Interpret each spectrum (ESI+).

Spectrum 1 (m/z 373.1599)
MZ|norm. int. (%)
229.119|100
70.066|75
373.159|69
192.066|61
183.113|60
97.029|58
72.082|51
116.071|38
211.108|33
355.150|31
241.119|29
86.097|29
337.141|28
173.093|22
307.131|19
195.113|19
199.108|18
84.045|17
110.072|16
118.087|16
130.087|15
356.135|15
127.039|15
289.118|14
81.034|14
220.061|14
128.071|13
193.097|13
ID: Neutral losses: NH3 to 356.135, 2 H2O to 337.141, C5H8O4 to 241.119, C6H10O5 to 211.108. Candidate ion formulas, none certain: C16H25N2O8+ (score 0.88, explains 78%). If right, neutral C16H24N2O8, [M+H]+. Assuming C16H25N2O8+: assigned ions: 356.135 C16H22NO8+, 337.141 C16H21N2O6+, 241.119 C11H17N2O4+, 229.119 C10H17N2O4+, 211.108 C10H15N2O3+, 199.108 C9H15N2O3+, 195.113 C10H15N2O2+, 192.066 C10H10NO3+, 183.113 C9H15N2O2+, 173.093 C7H13N2O3+, 130.087 C6H12NO2+, 128.071 C6H10NO2+, 127.039 C6H7O3+, 118.087 C5H12NO2+, 116.071 C5H10NO2+, 97.029 C5H5O2+, 86.097 C5H12N+, 84.045 C4H6NO+, 81.034 C5H5O+, 72.082 C4H10N+, 70.066 C4H8N+. Eluted at 5.7 min.

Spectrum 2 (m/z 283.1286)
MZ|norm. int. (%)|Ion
283.130|100|C13H19N2O5+ precursor
96.045|62|C5H6NO+
106.050|15|C3H8NO3+
60.045|9|C2H6NO+
98.061|9|C5H8NO+
266.139|8|
206.118|8|C12H16NO2+ (CH3NO3 lost)
88.076|8|C4H10NO+
137.060|8|C8H9O2+
130.087|6|C6H12NO2+
141.091|6|C8H13O2+
126.055|6|C6H8NO2+
265.125|4|
86.061|4|C4H8NO+
132.029|4|C4H6NO4+
163.075|3|C10H11O2+
99.081|3|C6H11O+
88.040|3|C3H6NO2+
70.066|3|C4H8N+
196.097|3|C10H14NO3+ (C3H5NO2 lost)
83.050|3|C5H7O+
237.124|3|C12H17N2O3+ (CH2O2 lost)
112.076|3|C6H10NO+
147.081|2|
154.086|2|
196.117|2|
248.128|2|
178.087|2|
ID: C13H19N2O5+; most likely C13H18N2O5 as [M+H]+. No structure assigned. Confidence 0.76. Eluted at 5.7 min.

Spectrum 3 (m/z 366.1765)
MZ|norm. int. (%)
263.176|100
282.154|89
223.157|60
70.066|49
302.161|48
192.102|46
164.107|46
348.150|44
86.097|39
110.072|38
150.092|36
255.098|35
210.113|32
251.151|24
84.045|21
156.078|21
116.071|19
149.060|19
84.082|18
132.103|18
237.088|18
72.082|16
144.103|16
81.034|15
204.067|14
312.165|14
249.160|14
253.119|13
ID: Neutral losses: CH2O2 + H2O to 302.161. By mass alone: 164.107 C10H14NO+, 156.078 C6H10N3O2+, 150.092 C9H12NO+, 144.103 C7H14NO2+, 132.103 C6H14NO2+, 116.071 C5H10NO2+, 110.072 C5H8N3+, 86.097 C5H12N+, 84.082 C5H10N+, 84.045 C4H6NO+, 81.034 C5H5O+, 72.082 C4H10N+, 70.066 C4H8N+. Often a marker: 110.072 (histidine immonium), 86.097 (leucine or isoleucine immonium), 84.082 (lysine or pipecolate immonium); isomers are possible. Eluted at 5.7 min.

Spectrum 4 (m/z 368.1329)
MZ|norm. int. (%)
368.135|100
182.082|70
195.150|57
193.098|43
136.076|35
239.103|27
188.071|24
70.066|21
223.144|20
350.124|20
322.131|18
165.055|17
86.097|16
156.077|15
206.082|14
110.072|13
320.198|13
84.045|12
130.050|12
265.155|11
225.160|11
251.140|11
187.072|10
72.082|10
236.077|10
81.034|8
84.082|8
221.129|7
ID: Neutral losses: H2O to 350.124, C6H10O5 to 206.082, C6H12O6 to 188.071, C8H13NO5 to 165.055. By mass alone: 156.077 C6H10N3O2+, 136.076 C8H10NO+, 130.050 C5H8NO3+, 110.072 C5H8N3+, 86.097 C5H12N+, 84.082 C5H10N+, 84.045 C4H6NO+, 81.034 C5H5O+, 72.082 C4H10N+, 70.066 C4H8N+. Often a marker: 136.076 (tyrosine immonium), 110.072 (histidine immonium), 86.097 (leucine or isoleucine immonium); isomers are possible. Candidate ion formulas, none certain: C16H19N5NaO4+ (score 0.11, explains 88%). Eluted at 5.7 min.

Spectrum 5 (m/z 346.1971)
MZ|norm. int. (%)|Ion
86.097|100|C5H12N+
185.165|81|C10H21N2O+
72.082|40|C4H10N+
233.114|17|C9H17N2O5+
213.160|11|C11H21N2O2+
144.102|6|C7H14NO2+
256.130|5|C11H18N3O4+ (C4H10O2 lost)
154.087|4|C8H12NO2+
70.066|4|
328.140|3|
283.130|2|
196.097|2|
281.150|2|
186.169|2|
116.071|2|
97.029|2|
126.055|2|
202.070|1|
138.055|1|
69.071|1|
300.125|1|
84.045|1|
184.097|1|
265.119|1|
87.100|1|
84.081|1|
134.045|1|
110.072|1|
ID: C15H28N3O6+; most likely C15H27N3O6 as [M+H]+. No structure assigned. Confidence 0.96. Eluted at 5.7 min.
Structure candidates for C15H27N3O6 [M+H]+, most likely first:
  Leu-Val-Asp, CC(C)CC(N)C(=O)NC(C(=O)NC(CC(=O)O)C(=O)O)C(C)C (0.30)
  Ile-Val-Asp, CCC(C)C(N)C(=O)NC(C(=O)NC(CC(=O)O)C(=O)O)C(C)C (0.10)
  none of these (0.60)

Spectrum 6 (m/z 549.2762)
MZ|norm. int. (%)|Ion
173.093|100|C7H13N2O3+
265.155|75|C14H21N2O3+
293.151|57|C15H21N2O4+
313.177|52|C15H25N2O5+
295.166|46|C15H23N2O4+
230.140|43|C11H20NO4+
341.172|40|C16H25N2O6+
70.066|31|C4H8N+
323.162|27|C16H23N2O5+
86.097|17|C5H12N+
248.150|14|C11H22NO5+
196.134|11|C11H18NO2+
331.187|10|C15H27N2O6+
110.072|10|C5H8N3+
359.183|9|C16H27N2O7+
277.155|9|C15H21N2O3+
84.045|8|C4H6NO+
85.029|8|C4H5O2+
126.056|7|C6H8NO2+
138.055|6|C7H8NO2+
81.034|6|C5H5O+
84.081|6|C5H10N+
513.249|6|
274.140|6|C11H20N3O5+
97.029|5|C5H5O2+
267.170|5|
531.221|5|
144.103|5|C7H14NO2+
ID: Best ion formula, uncertain: C23H41N4O11+. Another ion of the same compound would help confirm this. Confidence 0.51. Eluted at 5.7 min.

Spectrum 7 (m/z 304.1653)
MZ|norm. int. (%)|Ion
209.129|100|C11H17N2O2+ (C5H5NO lost)
304.167|73|C16H22N3O3+ precursor
187.144|32|
160.097|12|C7H14NO3+
86.097|6|C5H12N+
84.081|5|C5H10N+
210.132|5|
70.066|4|C4H8N+
125.071|4|C6H9N2O+
201.124|4|
181.134|3|
286.132|3|
96.045|3|
101.072|2|
72.082|2|
188.128|2|
215.139|2|
140.035|2|
258.134|2|
74.061|1|
215.092|1|
110.072|1|
143.118|1|
200.092|1|
287.105|1|
165.055|1|
ID: Best ion formula, uncertain: C16H22N3O3+. Confidence 0.53. Eluted at 5.7 min.

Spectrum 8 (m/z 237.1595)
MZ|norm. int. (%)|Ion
237.160|100|C13H21N2O2+ precursor
137.108|42|C8H13N2+
101.060|40|C5H9O2+
192.066|35|
219.113|22|
55.055|16|C4H7+
164.071|16|C9H10NO2+ (C4H11N lost)
192.102|15|C11H14NO2+ (C2H7N lost)
220.097|15|
163.040|14|
178.087|10|C10H12NO2+ (C3H9N lost)
109.029|10|C6H5O2+
83.050|10|C5H7O+
70.066|9|C4H8N+
136.076|8|C8H10NO+
142.050|7|
191.083|7|
191.119|6|C11H15N2O+ (C2H6O lost)
81.034|6|C5H5O+
220.062|6|
86.097|6|C5H12N+
177.103|6|C10H13N2O+ (C3H8O lost)
84.045|6|C4H6NO+
210.077|5|
125.024|5|
167.082|5|C8H11N2O2+ (C5H10 lost)
150.116|5|C9H14N2+•
219.080|5|
ID: Best ion formula, uncertain: C13H21N2O2+. Confidence 0.78. Eluted at 5.8 min.

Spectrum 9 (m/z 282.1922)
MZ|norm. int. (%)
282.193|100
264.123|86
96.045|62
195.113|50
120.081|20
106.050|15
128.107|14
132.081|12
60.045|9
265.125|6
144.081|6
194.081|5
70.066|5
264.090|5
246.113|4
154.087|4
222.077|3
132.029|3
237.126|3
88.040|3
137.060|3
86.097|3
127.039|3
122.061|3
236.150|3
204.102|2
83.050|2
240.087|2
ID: By mass alone: 106.050 C3H8NO3+, 70.066 C4H8N+, 60.045 C2H6NO+. Eluted at 5.7 min.

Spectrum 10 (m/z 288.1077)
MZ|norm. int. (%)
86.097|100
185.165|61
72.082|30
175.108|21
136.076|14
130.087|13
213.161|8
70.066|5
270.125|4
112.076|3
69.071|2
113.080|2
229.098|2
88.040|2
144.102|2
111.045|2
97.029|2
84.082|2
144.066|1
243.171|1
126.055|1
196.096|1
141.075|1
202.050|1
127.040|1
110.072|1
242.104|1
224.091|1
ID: Best ion formula, uncertain: C12H18NO7+. This spectrum alone may not be enough to confirm it. Confidence 0.74. Eluted at 5.7 min.

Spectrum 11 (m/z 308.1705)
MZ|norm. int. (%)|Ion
70.066|100|C4H8N+
262.165|98|
248.104|74|
291.135|69|
177.055|65|C10H9O3+
290.105|64|
132.102|58|C6H14NO2+
290.164|56|
273.124|54|
86.097|54|C5H12N+
231.114|48|
183.113|40|
72.082|40|C4H10N+
84.082|38|C5H10N+
180.064|38|
110.072|30|
117.055|30|C5H9O3+
158.118|28|C8H16NO2+
81.034|28|C5H5O+
102.055|25|C4H8NO2+
116.071|24|C5H10NO2+
291.101|24|
219.113|23|
97.029|23|C5H5O2+
126.092|21|C7H12NO+
220.072|21|
262.102|21|
99.045|21|C5H7O2+
ID: Best ion formula, uncertain: C13H26NO7+. Confidence 0.52. Eluted at 5.7 min.

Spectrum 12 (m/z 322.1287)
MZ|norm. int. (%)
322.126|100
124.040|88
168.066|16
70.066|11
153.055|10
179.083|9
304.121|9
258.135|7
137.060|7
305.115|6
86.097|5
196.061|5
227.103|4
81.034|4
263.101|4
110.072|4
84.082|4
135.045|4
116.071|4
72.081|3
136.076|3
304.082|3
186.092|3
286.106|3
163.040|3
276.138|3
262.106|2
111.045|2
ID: Neutral losses: H2O to 304.121. By mass alone: 168.066 C8H10NO3+, 153.055 C8H9O3+, 124.040 C6H6NO2+, 86.097 C5H12N+, 70.066 C4H8N+. Candidate ion formulas, none certain: C8H26N3O6P2+ (score 0.36, explains 84%). Eluted at 5.7 min.

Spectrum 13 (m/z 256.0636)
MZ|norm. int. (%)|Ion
192.066|100|C10H10NO3+ (CH4OS lost)
164.071|29|C9H10NO2+ (C2H4O2S lost)
109.029|24|C6H5O2+
168.066|24|C8H10NO3+ (C3H4OS lost)
136.076|23|C8H10NO+
150.055|22|C8H8NO2+
224.056|18|
238.072|17|
178.087|15|C10H12NO2+ (CH2O2S lost)
96.045|15|C5H6NO+
238.108|14|
70.066|13|C4H8N+
97.029|12|C5H5O2+
178.050|11|C9H8NO3+ (C2H6OS lost)
192.102|10|C11H14NO2+ (O2S lost)
202.050|9|C11H8NO3+ (H6OS lost)
148.076|9|C9H10NO+
156.077|9|
184.061|9|C8H10NO4+ (C3H4S lost)
120.081|8|C8H10N+
220.096|8|
130.087|8|
86.097|8|
210.101|7|
174.055|7|C10H8NO2+ (CH6O2S lost)
220.062|7|C11H10NO4+ (H4S lost)
84.081|7|C5H10N+
72.082|6|C4H10N+
ID: Best ion formula, uncertain: C11H14NO4S+. This spectrum alone may not be enough to confirm it. Confidence 0.56. Eluted at 5.7 min.

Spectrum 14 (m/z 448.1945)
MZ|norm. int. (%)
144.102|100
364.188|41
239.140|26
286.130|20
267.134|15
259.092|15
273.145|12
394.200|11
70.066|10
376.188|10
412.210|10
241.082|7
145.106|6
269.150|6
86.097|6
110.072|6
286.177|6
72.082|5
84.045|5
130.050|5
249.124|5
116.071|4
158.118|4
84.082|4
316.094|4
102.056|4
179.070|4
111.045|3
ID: By mass alone: 144.102 C7H14NO2+, 110.072 C5H8N3+, 86.097 C5H12N+, 84.045 C4H6NO+, 72.082 C4H10N+, 70.066 C4H8N+. Eluted at 5.7 min.

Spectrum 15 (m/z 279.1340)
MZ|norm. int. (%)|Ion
279.135|100|C14H19N2O4+ precursor
261.087|75|
191.082|44|C10H11N2O2+ (C4H8O2 lost)
219.077|30|C11H11N2O3+ (C3H8O lost)
107.050|29|C7H7O+
120.081|16|C8H10N+
163.087|15|C9H11N2O+
85.040|14|C3H5N2O+
70.066|12|C4H8N+
146.060|12|C9H8NO+
150.092|12|C9H12NO+
86.097|8|C5H12N+
261.123|7|
136.076|5|C8H10NO+
166.053|4|
174.055|4|C10H8NO2+
233.090|4|
110.072|4|
234.113|4|C13H16NO3+ (CH3NO lost)
72.082|3|C4H10N+
84.081|3|C5H10N+
251.104|3|C12H15N2O4+ (C2H4 lost)
196.953|3|
231.113|3|
138.091|3|
262.117|3|
233.128|3|
155.046|3|
ID: Best ion formula, uncertain: C14H19N2O4+. Another ion of the same compound would help confirm this. Confidence 0.64. Eluted at 5.7 min.

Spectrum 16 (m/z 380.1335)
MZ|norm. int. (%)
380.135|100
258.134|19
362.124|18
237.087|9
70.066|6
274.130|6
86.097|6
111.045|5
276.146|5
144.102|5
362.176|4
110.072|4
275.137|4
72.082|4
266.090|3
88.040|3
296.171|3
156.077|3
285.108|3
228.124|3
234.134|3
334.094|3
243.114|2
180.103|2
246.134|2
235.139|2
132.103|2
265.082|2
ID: Neutral losses: C2H6O to 334.094. By mass alone: 156.077 C6H10N3O2+, 144.102 C7H14NO2+, 132.103 C6H14NO2+, 111.045 C6H7O2+, 110.072 C5H8N3+, 88.040 C3H6NO2+, 86.097 C5H12N+, 72.082 C4H10N+, 70.066 C4H8N+. Often a marker: 110.072 (histidine immonium), 86.097 (leucine or isoleucine immonium), 70.066 (proline immonium); isomers are possible. Eluted at 5.7 min.

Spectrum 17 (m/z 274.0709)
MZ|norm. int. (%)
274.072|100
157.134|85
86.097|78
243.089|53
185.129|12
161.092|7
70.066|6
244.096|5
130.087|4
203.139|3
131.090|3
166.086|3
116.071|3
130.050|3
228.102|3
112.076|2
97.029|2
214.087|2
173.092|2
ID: By mass alone: 130.087 C6H12NO2+, 86.097 C5H12N+, 70.066 C4H8N+. Often a marker: 86.097 (leucine or isoleucine immonium); isomers are possible. Eluted at 5.7 min.

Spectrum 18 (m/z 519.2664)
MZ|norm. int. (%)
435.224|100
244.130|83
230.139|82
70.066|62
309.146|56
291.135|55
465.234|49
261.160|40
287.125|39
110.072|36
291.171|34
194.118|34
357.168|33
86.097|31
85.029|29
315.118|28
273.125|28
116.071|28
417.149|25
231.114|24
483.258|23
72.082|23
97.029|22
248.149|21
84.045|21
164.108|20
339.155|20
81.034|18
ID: By mass alone: 164.108 C10H14NO+, 116.071 C5H10NO2+, 110.072 C5H8N3+, 97.029 C5H5O2+, 86.097 C5H12N+, 85.029 C4H5O2+, 84.045 C4H6NO+, 81.034 C5H5O+, 72.082 C4H10N+, 70.066 C4H8N+. Often a marker: 110.072 (histidine immonium), 86.097 (leucine or isoleucine immonium), 84.045 (glutamate or glutamine fragment); isomers are possible. Eluted at 5.7 min.

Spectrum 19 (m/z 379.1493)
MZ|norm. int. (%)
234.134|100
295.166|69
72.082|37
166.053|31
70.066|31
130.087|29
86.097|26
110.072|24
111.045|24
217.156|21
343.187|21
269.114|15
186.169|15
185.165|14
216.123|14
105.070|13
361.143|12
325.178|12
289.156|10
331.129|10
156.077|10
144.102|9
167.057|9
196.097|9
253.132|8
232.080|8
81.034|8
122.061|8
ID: Candidate ion formulas, none certain: C18H23N2O7+ (score 0.64, explains 75%). If right, neutral C18H22N2O7, [M+H]+. Assuming C18H23N2O7+: fragment formulas: 331.129 C17H19N2O5+, 295.166 C15H23N2O4+, 289.156 C16H21N2O3+, 269.114 C12H17N2O5+, 216.123 C10H18NO4+, 196.097 C10H14NO3+, 144.102 C7H14NO2+, 130.087 C6H12NO2+, 122.061 C7H8NO+, 111.045 C6H7O2+, 105.070 C8H9+, 86.097 C5H12N+, 81.034 C5H5O+, 72.082 C4H10N+, 70.066 C4H8N+. Eluted at 5.7 min.

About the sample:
Source given for the study: cereal vinegar sediment (food)
Instrument: Q Exactive HF-X
Preparation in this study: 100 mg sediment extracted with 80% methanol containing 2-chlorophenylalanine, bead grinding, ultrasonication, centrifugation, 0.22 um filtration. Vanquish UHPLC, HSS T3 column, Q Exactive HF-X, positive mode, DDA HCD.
Material: cereal vinegar sediment
Extract: 80% methanol
Method: positive mode, HSS T3, Q Exactive HF-X
Study: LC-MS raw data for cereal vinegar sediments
Keywords: cereal vinegar sediment, LC-MS
